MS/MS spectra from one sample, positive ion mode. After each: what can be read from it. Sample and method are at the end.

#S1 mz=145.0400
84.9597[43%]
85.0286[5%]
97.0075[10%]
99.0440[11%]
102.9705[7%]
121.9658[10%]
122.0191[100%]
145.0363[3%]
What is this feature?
No formula scored well. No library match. It comes off at 0.1 min.

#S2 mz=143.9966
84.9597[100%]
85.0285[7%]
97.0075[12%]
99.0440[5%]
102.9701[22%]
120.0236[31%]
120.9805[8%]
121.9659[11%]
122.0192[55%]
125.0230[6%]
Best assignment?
Likely inorganic or metal-containing ion. This scan alone may not settle the call. It comes off at 0.1 min.

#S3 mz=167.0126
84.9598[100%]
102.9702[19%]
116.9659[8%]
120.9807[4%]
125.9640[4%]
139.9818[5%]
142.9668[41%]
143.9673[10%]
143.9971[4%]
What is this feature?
Probably not a sample metabolite as such: calcium adduct ion, CaC5H7N2O2+. It comes off at 0.1 min.

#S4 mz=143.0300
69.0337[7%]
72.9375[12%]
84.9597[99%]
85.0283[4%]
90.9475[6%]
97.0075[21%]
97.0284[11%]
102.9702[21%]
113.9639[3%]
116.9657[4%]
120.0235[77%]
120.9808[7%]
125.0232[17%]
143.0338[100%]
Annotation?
No formula scored well. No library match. It comes off at 0.2 min.

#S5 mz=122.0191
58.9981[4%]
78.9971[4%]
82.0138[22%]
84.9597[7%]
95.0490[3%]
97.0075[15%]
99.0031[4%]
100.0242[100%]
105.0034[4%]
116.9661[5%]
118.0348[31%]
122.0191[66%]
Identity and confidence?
Probably not a sample metabolite as such: magnesium adduct ion, MgC3H7O2Na+. It comes off at 0.2 min.

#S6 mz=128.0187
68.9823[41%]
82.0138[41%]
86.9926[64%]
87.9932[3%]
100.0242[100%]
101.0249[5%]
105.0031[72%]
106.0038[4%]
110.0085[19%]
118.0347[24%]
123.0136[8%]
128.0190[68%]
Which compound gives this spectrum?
Probably not a sample metabolite as such: magnesium adduct ion, MgC3H6NO3+. It comes off at 0.2 min.

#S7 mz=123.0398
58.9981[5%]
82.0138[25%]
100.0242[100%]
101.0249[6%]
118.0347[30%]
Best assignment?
Probably not a sample metabolite as such: magnesium adduct ion, MgC4H7N2O+. It comes off at 0.2 min.

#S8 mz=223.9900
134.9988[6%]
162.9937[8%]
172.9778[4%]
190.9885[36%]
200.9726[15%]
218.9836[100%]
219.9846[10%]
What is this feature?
Likely metal adduct ion. It comes off at 0.2 min.

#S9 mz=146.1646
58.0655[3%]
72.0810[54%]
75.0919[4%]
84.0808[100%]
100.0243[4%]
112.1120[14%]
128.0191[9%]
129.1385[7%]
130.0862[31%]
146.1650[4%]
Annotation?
Best structure, with high confidence: spermidine, NCCCCNCCCN (C7H19N3, [M+H]+). Much of the strong signal is not assigned to this ion. It comes off at 0.2 min.

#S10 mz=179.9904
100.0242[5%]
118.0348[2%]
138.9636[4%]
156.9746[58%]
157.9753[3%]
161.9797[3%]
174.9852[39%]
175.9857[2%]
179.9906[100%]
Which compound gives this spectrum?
Likely inorganic or metal-containing ion. It comes off at 0.2 min.

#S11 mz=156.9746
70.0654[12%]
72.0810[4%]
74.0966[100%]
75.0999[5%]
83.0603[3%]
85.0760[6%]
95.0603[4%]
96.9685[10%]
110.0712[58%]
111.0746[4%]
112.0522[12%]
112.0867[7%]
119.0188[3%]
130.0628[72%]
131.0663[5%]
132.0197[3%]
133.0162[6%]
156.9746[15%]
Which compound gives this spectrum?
No formula scored well. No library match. It comes off at 0.2 min.

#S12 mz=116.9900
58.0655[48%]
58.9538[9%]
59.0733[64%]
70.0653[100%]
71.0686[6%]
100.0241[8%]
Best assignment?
Likely inorganic or metal-containing ion. This scan alone may not settle the call. It comes off at 0.2 min.

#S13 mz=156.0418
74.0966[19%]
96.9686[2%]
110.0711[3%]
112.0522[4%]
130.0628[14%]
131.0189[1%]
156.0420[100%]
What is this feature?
Likely inorganic or metal-containing ion. This scan alone may not settle the call. It comes off at 0.2 min.

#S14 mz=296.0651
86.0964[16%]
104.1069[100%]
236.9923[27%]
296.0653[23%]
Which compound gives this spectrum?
[M+K]+ of C8H20NO6P, probably Glycero-3-phosphocholine, C[N+](C)(C)CCOP(=O)([O-])OCC(O)CO. Class: Glycerophospholipids. It comes off at 0.3 min.
Possible structures for C8H20NO6P [M+K]+ (probability): Glycero-3-phosphocholine, C[N+](C)(C)CCOP(=O)([O-])OCC(O)CO, p=0.87; not listed, p=0.13
Annotated peaks: 86.0964 C5H12N+; 104.1069 C5H14NO+ choline; 236.9923 C5H11KO6P+ from *CCOP(=O)([O-])OCC(O)CO; 296.0653 precursor

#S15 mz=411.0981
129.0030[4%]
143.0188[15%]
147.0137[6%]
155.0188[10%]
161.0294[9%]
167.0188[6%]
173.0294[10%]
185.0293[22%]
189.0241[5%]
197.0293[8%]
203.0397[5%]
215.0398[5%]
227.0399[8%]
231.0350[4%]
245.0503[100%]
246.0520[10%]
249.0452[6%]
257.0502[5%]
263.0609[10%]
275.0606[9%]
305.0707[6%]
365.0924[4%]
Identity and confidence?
Ranked ion formulas (unconfirmed): C15H24ClN2O7S+ 0.14. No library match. It comes off at 0.3 min.

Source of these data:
Source given for the study: C57BL/6N
MS platform: Q Exactive
Method: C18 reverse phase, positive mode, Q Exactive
Latitude and longitude as deposited: 42.06 N, 87.67 W
Material: control food
Extract: methanol-water (1:1)
Time: post stress
Project: ONR Primary - Stool
Tags: sleep, GNPS, ONR, Stool, Metabolomics
